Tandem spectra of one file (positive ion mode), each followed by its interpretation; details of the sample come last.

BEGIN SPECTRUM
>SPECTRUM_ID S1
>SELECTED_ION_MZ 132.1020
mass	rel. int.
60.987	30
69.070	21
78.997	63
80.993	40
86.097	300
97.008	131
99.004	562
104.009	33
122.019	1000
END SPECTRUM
The ion is C6H14NO2+. Some main peaks are unassigned, so the spectrum may be mixed. RT = 3.1 min

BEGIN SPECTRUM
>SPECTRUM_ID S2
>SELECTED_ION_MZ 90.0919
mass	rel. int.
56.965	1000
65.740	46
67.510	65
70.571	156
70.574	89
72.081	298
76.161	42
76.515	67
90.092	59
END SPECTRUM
The ion is C4H12NO+. A better scan would help confirm this. Some main peaks are unassigned, so the spectrum may be mixed. RT = 3.1 min

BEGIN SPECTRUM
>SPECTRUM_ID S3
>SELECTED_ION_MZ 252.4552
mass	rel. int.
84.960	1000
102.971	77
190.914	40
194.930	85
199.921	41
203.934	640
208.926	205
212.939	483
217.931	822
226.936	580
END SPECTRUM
Likely inorganic or metal-containing ion. Confidence 0.80. RT = 3.1 min

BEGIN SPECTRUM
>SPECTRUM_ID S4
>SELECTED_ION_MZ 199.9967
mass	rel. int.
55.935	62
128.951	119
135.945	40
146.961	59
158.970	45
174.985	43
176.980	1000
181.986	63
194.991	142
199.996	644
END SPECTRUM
Likely inorganic or metal-containing ion. Confidence 0.80. RT = 3.1 min

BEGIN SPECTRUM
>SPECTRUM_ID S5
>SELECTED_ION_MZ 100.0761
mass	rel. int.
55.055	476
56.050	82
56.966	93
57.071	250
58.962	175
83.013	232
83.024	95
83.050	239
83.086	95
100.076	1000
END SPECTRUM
Likely formula C5H9NO ([M+H]+, ion C5H10NO+). Confidence 0.72. RT = 3.1 min.
Peak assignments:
55.055: C4H7+ (CH3NO lost)
56.050: C3H6N+ (C2H4O lost)
57.071: C4H9+ (HNCO lost)
83.050: C5H7O+ (NH3 lost)
100.076: precursor

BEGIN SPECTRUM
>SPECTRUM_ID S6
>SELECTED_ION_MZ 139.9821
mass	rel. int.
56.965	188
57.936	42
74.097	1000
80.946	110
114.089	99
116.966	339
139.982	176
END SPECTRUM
Likely inorganic or metal-containing ion. Confidence 0.80. RT = 3.1 min

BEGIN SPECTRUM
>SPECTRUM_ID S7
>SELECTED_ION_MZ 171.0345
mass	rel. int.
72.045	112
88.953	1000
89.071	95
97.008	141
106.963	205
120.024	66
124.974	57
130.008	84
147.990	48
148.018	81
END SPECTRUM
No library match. No formula scored well. RT = 3.2 min

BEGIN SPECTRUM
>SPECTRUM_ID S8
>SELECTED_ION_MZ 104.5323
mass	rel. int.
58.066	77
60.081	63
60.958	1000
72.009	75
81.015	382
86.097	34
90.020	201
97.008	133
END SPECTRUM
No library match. No formula scored well. RT = 3.2 min

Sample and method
Instrument: Q Exactive Plus
Sample: setting: city: Newalla; material: backyard soil; extract: methanol/dichloromethane/ethyl acetate/acetonitrile 1:1:1:1; method: C18 reverse phase, positive mode, Q Exactive Plus; state: OK
Project: Universtiy of Oklahoma USA soils 2019
Tags: soil, citizen science
Accession: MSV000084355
